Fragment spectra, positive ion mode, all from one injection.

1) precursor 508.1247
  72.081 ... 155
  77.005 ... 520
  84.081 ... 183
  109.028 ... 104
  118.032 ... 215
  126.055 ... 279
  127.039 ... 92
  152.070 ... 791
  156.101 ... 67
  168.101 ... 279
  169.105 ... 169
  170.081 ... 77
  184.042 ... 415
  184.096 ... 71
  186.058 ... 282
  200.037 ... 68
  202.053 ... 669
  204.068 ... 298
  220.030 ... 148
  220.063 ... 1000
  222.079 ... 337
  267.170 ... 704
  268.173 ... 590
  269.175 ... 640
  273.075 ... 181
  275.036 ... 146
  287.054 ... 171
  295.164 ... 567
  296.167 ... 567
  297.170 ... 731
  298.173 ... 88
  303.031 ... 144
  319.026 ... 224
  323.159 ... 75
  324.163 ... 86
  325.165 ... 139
Fragments with one fitting formula: 170.081 C8H12NO3+, 156.101 C8H14NO2+, 152.070 C8H10NO2+, 127.039 C6H7O3+, 126.055 C6H8NO2+, 109.028 C6H5O2+, 84.081 C5H10N+, 72.081 C4H10N+. Often a marker: 84.081 (lysine or pipecolate immonium); isomers are possible. No confident formula. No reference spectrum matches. tR 223 s.

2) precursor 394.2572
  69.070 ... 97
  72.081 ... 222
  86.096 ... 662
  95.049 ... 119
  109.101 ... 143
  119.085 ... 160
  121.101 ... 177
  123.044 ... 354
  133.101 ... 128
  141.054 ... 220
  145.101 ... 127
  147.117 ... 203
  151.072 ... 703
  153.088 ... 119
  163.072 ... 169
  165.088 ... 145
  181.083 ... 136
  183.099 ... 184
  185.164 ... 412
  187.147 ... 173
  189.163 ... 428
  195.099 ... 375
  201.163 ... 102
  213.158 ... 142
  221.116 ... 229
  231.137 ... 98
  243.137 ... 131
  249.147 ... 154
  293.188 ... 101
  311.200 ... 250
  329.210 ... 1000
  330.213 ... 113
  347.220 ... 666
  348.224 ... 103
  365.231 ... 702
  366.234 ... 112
Ion formula probably C22H36NO5+. tR 155 s.
Annotated peaks: 365.231 C21H33O5+ (CH3N lost); 347.220 C21H31O4+ (CH5NO lost); 329.210 C21H29O3+ (CH7NO2 lost); 311.200 C21H27O2+ (CH9NO3 lost); 293.188 C21H25O+ (CH11NO4 lost); 249.147 C15H21O3+ (C7H15NO2 lost); 231.137 C15H19O2+ (C7H17NO3 lost); 221.116 C13H17O3+ (C9H19NO2 lost); 201.163 C15H21+ (C7H15NO5 lost); 189.163 C14H21+; 187.147 C14H19+; 147.117 C11H15+; 145.101 C11H13+; 141.054 C7H9O3+; 133.101 C10H13+; 123.044 C7H7O2+; 119.085 C9H11+; 109.101 C8H13+; 95.049 C6H7O+; 86.096 C5H12N+; 72.081 C4H10N+; 69.070 C5H9+

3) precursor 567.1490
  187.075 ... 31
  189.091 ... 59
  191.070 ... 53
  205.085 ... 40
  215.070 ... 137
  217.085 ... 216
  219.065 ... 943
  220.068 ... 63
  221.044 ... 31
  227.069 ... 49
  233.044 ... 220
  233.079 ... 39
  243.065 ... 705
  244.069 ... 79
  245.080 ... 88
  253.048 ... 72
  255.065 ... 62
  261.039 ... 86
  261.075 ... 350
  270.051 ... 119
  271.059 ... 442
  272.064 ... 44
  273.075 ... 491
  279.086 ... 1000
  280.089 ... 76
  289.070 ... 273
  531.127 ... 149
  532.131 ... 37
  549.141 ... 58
Ion C29H27O12+, likely [M+H]+ of C29H26O12; structure open. tR 357 s.
Annotated peaks: 531.127 C29H23O10+ (2 H2O lost); 289.070 C15H13O6+; 279.086 C14H15O6+; 273.075 C15H13O5+; 271.059 C15H11O5+; 270.051 C15H10O5+•; 261.075 C14H13O5+; 261.039 C13H9O6+; 255.065 C15H11O4+; 253.048 C15H9O4+; 245.080 C14H13O4+; 243.065 C14H11O4+; 233.044 C12H9O5+; 227.069 C14H11O3+; 219.065 C12H11O4+; 217.085 C13H13O3+; 215.070 C13H11O3+; 205.085 C12H13O3+; 191.070 C11H11O3+; 189.091 C12H13O2+

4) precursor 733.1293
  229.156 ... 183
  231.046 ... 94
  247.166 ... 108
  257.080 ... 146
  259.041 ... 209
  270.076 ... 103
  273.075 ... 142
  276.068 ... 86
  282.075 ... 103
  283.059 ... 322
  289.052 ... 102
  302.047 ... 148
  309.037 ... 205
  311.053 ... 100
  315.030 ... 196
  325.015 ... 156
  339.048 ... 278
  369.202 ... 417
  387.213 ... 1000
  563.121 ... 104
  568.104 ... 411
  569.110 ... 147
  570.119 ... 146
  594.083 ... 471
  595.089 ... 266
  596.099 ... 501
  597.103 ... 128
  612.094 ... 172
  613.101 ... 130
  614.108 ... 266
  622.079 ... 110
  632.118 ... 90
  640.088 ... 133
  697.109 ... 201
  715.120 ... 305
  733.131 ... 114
Losses from the precursor: H2O to 715.120, 2 H2O to 697.109. No confident formula. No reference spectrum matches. tR 316 s.

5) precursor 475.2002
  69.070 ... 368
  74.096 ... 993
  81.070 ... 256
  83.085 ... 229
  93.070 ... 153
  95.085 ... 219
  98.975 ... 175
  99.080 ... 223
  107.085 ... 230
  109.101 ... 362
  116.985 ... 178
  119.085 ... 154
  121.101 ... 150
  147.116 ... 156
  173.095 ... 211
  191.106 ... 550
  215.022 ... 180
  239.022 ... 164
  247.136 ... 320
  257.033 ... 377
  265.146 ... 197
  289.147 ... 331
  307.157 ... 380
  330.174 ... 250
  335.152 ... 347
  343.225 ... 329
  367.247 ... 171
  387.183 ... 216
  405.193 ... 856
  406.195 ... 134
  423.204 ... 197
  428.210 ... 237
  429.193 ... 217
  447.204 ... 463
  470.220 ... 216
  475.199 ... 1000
Losses from the precursor: CO to 447.204. Fragments with one fitting formula: 147.116 C11H15+, 119.085 C9H11+, 109.101 C8H13+, 107.085 C8H11+, 99.080 C6H11O+, 95.085 C7H11+, 93.070 C7H9+, 83.085 C6H11+, 81.070 C6H9+, 74.096 C4H12N+, 69.070 C5H9+. Tentative formulas, best first: C23H31N4O5S+ 0.29. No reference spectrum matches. tR 396 s.

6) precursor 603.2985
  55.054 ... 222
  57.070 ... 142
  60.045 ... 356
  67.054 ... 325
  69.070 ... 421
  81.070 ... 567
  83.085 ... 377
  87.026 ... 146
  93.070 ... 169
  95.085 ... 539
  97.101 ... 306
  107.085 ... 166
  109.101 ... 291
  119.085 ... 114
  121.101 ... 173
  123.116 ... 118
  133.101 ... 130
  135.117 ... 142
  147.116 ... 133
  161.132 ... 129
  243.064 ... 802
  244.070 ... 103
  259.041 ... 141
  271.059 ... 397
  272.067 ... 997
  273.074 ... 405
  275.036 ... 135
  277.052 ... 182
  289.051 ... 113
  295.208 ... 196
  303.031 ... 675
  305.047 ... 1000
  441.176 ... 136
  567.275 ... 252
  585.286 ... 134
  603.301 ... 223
Fragments with one fitting formula: 161.132 C12H17+, 147.116 C11H15+, 135.117 C10H15+, 133.101 C10H13+, 123.116 C9H15+, 119.085 C9H11+, 109.101 C8H13+, 107.085 C8H11+, 97.101 C7H13+, 95.085 C7H11+, 93.070 C7H9+, 83.085 C6H11+, 81.070 C6H9+, 69.070 C5H9+, 67.054 C5H7+, 60.045 C2H6NO+, 57.070 C4H9+, 55.054 C4H7+. No confident formula. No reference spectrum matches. tR 446 s.

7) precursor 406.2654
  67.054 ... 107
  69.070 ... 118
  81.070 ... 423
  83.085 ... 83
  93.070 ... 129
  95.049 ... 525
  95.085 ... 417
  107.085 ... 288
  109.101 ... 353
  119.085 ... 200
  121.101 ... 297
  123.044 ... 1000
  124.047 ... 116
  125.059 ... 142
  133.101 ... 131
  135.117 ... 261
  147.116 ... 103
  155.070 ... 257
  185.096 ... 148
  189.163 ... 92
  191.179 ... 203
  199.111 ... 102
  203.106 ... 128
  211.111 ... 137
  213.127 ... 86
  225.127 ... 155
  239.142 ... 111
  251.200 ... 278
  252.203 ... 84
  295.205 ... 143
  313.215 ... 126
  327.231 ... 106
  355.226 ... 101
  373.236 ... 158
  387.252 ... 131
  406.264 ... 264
Fragments with one fitting formula: 155.070 C8H11O3+, 147.116 C11H15+, 135.117 C10H15+, 133.101 C10H13+, 125.059 C7H9O2+, 123.044 C7H7O2+, 119.085 C9H11+, 109.101 C8H13+, 107.085 C8H11+, 95.085 C7H11+, 95.049 C6H7O+, 93.070 C7H9+, 83.085 C6H11+, 81.070 C6H9+, 69.070 C5H9+, 67.054 C5H7+. No confident formula. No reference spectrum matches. tR 405 s.

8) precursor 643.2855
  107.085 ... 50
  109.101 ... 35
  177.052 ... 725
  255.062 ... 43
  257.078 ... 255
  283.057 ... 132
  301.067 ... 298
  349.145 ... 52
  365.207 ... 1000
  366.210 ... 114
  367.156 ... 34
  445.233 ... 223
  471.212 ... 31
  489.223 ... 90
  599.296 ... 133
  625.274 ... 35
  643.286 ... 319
Losses from the precursor: CO2 to 599.296. No confident formula. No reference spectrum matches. tR 406 s.

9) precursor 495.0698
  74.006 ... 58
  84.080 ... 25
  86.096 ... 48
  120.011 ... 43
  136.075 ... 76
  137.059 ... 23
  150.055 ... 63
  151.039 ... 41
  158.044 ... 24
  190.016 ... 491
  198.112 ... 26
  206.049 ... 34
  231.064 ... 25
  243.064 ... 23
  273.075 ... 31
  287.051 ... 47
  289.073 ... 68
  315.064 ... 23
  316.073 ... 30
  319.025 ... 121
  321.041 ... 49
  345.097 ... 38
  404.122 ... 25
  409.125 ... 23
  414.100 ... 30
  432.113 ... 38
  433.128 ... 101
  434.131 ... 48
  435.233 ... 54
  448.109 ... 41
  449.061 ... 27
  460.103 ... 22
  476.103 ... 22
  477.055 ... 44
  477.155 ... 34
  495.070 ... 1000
Fragments with one fitting formula: 136.075 C8H10NO+, 86.096 C5H12N+, 84.080 C5H10N+. Often a marker: 136.075 (tyrosine immonium); isomers are possible. No confident formula. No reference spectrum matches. tR 223 s.

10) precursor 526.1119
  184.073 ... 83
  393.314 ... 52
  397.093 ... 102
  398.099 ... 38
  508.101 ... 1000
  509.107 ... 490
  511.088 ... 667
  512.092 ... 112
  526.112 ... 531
Ion C29H20NO9+, likely [M+H]+ of C29H19NO9; structure open. tR 420 s.
Annotated peaks: 526.112 C29H20NO9+ (precursor); 511.088 C28H17NO9+•; 508.101 C29H18NO8+ (H2O lost); 397.093 C24H15NO5+•

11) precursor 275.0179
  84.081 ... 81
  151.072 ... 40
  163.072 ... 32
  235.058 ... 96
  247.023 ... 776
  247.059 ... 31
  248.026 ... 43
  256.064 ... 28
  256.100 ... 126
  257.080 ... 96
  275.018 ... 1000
Losses from the precursor: CO to 247.023. No confident formula. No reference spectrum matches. tR 172 s.

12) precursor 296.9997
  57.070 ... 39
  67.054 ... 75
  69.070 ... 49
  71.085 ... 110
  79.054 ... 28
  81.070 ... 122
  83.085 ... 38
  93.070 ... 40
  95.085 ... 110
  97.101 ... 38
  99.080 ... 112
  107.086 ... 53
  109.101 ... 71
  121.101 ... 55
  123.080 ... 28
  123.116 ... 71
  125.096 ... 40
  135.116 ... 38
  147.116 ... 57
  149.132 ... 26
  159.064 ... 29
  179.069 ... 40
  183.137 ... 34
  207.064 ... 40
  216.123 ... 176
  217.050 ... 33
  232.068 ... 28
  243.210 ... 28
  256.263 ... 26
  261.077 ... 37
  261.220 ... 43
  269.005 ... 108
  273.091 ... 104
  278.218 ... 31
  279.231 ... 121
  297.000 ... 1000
Losses from the precursor: CO to 269.005. Fragments with one fitting formula: 95.085 C7H11+, 93.070 C7H9+, 83.085 C6H11+, 81.070 C6H9+, 79.054 C6H7+, 71.085 C5H11+, 69.070 C5H9+, 67.054 C5H7+, 57.070 C4H9+. No confident formula. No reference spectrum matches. tR 163 s.

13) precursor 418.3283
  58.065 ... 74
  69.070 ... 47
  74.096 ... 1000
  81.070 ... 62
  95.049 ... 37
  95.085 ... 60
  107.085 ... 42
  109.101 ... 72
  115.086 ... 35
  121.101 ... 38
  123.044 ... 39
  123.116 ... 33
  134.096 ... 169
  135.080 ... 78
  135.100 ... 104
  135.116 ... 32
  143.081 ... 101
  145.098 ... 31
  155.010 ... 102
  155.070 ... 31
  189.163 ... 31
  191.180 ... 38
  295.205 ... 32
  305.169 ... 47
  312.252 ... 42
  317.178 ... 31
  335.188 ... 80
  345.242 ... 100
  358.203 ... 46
A weak lead: FA 18:1 amide of aminocaproic acid, C24H45NO3, [M+Na]+. This ion alone may not settle the call. tR 448 s.
Annotated peaks: 312.252 C18H34NO3+ (C6H11Na lost); 135.080 C9H11O+; 134.096 C9H12N+; 109.101 C8H13+; 107.085 C8H11+; 95.085 C7H11+; 81.070 C6H9+; 74.096 C4H12N+; 69.070 C5H9+; 58.065 C3H8N+

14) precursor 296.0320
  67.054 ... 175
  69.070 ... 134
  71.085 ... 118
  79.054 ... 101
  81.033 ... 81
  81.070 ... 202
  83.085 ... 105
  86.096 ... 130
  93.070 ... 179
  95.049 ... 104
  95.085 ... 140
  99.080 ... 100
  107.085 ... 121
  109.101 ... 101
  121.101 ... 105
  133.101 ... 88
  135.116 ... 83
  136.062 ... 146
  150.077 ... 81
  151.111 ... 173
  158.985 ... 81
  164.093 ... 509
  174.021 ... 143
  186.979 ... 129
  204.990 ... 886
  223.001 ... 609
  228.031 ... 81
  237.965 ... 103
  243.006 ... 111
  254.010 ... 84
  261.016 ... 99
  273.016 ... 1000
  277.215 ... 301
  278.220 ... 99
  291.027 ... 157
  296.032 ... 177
Fragments with one fitting formula: 95.085 C7H11+, 95.049 C6H7O+, 93.070 C7H9+, 86.096 C5H12N+, 83.085 C6H11+, 81.070 C6H9+, 81.033 C5H5O+, 79.054 C6H7+, 71.085 C5H11+, 69.070 C5H9+, 67.054 C5H7+. No confident formula. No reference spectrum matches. tR 45 s.

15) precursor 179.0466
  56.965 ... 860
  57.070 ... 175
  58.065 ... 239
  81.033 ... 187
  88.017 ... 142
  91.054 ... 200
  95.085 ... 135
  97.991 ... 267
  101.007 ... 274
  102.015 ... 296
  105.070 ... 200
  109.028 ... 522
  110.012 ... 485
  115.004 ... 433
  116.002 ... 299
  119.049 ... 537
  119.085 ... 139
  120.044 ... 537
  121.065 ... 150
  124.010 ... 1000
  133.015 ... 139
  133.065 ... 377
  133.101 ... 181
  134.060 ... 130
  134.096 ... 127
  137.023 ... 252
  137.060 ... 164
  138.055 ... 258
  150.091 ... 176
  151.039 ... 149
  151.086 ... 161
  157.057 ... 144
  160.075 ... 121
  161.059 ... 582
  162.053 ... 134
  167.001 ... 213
Fragments with one fitting formula: 109.028 C6H5O2+, 95.085 C7H11+, 91.054 C7H7+, 81.033 C5H5O+, 57.070 C4H9+. Often a marker: 91.054 (benzyl or tropylium); isomers are possible. No confident formula. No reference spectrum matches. tR 46 s.

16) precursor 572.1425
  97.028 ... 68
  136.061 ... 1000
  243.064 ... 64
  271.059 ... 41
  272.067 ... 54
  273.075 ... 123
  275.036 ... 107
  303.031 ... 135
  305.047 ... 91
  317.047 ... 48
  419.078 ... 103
Fragments with one fitting formula: 136.061 C5H6N5+, 97.028 C5H5O2+. Often a marker: 136.061 (protonated adenine); isomers are possible. Tentative formulas, best first: C19H27N5NaO14+ 0.26. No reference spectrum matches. tR 222 s.

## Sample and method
Source: Alternaria
Acquired on: Q Exactive
Preparation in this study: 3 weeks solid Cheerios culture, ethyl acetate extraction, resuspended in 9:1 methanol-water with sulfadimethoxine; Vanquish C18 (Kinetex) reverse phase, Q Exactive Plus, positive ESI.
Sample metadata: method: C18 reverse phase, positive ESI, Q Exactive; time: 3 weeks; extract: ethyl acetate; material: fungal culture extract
Data set: Chemical and Genetic Fungal Diversity
MassIVE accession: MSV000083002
